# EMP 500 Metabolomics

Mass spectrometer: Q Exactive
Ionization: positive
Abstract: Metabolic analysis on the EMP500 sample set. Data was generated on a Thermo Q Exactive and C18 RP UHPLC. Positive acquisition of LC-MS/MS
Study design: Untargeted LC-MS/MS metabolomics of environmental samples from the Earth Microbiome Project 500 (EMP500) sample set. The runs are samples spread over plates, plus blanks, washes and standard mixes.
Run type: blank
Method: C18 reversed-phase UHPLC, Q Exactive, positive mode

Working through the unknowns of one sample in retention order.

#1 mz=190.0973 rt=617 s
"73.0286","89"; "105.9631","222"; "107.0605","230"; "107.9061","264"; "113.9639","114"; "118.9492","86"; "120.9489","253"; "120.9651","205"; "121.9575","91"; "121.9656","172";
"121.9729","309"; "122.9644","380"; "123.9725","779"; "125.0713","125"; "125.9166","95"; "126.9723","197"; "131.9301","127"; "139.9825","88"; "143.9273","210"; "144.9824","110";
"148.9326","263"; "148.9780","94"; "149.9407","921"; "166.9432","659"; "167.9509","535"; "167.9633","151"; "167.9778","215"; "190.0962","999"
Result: Reads as inorganic or metal-containing ion. A better scan would help confirm this.

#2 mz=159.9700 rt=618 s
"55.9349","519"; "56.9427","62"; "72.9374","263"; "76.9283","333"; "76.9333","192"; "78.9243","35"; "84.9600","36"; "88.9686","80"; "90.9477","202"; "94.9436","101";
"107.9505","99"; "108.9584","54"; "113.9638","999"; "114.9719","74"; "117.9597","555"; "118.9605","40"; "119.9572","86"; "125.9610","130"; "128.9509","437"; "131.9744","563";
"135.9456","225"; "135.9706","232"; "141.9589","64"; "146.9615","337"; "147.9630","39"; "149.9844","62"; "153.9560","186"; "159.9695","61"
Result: Reads as inorganic or metal-containing ion.

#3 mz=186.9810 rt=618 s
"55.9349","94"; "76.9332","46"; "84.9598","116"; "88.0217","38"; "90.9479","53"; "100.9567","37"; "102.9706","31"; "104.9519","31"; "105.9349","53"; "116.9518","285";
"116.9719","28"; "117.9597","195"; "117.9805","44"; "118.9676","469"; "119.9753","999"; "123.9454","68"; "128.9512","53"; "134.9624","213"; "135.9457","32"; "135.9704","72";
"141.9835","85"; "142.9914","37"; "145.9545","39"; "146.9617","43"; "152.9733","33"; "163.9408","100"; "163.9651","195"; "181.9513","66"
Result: Reads as inorganic or metal-containing ion.

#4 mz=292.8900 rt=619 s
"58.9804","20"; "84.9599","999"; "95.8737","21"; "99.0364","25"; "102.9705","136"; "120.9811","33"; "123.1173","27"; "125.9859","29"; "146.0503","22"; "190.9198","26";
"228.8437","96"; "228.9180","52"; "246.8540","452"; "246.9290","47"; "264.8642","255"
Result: Reads as inorganic or metal-containing ion.

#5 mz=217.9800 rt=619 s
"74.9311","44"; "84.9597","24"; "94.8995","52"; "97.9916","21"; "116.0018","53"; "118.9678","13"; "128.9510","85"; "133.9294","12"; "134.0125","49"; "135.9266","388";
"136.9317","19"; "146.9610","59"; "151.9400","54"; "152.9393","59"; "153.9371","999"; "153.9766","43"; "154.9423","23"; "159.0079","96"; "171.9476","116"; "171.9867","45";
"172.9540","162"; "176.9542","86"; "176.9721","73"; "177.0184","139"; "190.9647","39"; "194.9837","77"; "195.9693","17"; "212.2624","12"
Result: Reads as inorganic or metal-containing ion.

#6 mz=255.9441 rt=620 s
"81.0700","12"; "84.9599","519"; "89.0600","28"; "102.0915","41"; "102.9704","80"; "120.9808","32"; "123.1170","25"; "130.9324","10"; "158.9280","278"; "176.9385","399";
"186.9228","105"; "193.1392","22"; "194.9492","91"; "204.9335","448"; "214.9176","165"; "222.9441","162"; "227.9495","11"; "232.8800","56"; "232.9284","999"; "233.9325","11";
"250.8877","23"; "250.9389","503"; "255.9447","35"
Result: Reads as inorganic or metal-containing ion.

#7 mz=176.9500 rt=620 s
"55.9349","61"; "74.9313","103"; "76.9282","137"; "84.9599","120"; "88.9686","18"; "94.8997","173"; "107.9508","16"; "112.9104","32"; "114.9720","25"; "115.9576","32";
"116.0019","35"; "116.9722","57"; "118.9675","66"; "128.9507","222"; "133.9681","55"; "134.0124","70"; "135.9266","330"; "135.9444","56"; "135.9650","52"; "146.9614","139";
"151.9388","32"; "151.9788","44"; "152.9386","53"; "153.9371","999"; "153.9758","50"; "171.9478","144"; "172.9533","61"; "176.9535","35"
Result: Reads as inorganic or metal-containing ion.

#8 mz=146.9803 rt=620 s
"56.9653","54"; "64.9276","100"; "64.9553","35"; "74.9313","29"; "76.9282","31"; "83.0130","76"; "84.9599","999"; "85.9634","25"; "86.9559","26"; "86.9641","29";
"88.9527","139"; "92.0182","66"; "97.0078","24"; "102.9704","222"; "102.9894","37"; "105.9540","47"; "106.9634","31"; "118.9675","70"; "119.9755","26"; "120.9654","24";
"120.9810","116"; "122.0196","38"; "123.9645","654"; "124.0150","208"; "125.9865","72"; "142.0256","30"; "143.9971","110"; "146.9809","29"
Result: Reads as inorganic or metal-containing ion.

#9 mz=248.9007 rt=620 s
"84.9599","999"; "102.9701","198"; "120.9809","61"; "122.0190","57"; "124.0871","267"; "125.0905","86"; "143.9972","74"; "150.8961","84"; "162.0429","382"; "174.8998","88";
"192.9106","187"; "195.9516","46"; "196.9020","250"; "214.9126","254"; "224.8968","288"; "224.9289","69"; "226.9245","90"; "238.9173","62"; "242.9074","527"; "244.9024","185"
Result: Reads as inorganic or metal-containing ion.

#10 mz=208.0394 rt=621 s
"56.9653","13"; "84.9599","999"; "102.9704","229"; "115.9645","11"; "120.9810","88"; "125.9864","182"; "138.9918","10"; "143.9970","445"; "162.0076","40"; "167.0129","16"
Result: Probably not a sample metabolite as such: calcium adduct ion, CaC7H10N3O2+.

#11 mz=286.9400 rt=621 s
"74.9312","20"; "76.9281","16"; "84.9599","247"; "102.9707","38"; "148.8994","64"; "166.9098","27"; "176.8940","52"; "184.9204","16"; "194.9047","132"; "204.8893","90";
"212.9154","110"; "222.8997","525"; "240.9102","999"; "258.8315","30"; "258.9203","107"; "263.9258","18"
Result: Reads as inorganic or metal-containing ion.

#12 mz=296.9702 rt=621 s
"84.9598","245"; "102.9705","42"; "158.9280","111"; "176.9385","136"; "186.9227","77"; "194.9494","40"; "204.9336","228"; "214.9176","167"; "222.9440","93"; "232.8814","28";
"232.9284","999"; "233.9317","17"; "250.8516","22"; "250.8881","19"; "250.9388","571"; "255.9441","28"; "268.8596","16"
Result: Reads as inorganic or metal-containing ion.

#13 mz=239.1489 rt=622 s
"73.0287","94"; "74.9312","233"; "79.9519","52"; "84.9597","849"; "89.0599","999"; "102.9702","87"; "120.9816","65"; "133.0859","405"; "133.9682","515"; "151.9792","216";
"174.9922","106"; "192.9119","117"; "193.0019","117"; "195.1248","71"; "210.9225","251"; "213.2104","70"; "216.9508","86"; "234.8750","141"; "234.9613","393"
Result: Fragments: 133.0859 C6H13O3+, 89.0599 C4H9O2+, 73.0287 C3H5O2+. Likely formula C10H22O6 ([M+H]+, ion C10H23O6+). Much of the strong signal is not assigned to this ion.

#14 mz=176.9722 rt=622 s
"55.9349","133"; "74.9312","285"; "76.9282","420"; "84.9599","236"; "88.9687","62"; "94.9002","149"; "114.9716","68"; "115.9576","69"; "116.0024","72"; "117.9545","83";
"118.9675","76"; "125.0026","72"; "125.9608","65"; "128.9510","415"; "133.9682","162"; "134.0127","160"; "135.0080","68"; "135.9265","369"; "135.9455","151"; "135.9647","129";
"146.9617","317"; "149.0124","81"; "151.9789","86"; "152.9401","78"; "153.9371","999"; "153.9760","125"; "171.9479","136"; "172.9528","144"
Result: Reads as inorganic or metal-containing ion. A better scan would help confirm this.

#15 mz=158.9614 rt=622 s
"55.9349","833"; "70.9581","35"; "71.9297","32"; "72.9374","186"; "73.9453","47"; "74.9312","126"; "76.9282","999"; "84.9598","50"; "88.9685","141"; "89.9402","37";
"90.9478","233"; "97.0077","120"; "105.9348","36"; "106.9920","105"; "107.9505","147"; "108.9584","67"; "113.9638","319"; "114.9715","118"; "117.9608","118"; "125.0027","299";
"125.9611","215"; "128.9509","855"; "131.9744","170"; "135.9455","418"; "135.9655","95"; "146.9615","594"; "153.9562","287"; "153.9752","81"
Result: Reads as inorganic or metal-containing ion.

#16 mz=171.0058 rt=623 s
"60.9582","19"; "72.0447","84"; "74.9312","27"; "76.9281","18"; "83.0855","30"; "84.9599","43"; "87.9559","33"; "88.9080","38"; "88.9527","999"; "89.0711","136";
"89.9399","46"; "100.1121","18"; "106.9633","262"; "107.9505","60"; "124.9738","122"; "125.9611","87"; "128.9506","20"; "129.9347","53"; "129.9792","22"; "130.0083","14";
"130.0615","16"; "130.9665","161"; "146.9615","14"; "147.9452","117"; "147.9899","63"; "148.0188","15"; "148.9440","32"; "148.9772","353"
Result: Reads as inorganic or metal-containing ion.

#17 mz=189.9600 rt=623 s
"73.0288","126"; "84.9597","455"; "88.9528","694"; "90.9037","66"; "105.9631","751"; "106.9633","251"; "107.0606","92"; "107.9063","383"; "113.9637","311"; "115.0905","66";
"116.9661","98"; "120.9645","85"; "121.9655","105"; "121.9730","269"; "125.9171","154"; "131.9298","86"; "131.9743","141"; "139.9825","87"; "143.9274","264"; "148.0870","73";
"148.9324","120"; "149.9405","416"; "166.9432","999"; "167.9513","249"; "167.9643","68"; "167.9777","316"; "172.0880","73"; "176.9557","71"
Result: Reads as inorganic or metal-containing ion.

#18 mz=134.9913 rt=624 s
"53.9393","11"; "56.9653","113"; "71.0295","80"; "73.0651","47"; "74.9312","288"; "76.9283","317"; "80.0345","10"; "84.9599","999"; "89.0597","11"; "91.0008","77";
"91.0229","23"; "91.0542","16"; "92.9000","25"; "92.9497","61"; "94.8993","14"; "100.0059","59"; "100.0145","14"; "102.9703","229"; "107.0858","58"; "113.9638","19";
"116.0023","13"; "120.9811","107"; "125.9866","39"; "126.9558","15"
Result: Reads as inorganic or metal-containing ion.

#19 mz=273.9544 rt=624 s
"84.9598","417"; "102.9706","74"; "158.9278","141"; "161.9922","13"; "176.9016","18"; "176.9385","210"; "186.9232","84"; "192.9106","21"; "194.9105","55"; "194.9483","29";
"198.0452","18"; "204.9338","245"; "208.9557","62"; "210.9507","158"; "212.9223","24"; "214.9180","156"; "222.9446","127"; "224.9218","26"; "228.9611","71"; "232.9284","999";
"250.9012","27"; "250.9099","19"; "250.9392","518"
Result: Reads as inorganic or metal-containing ion.
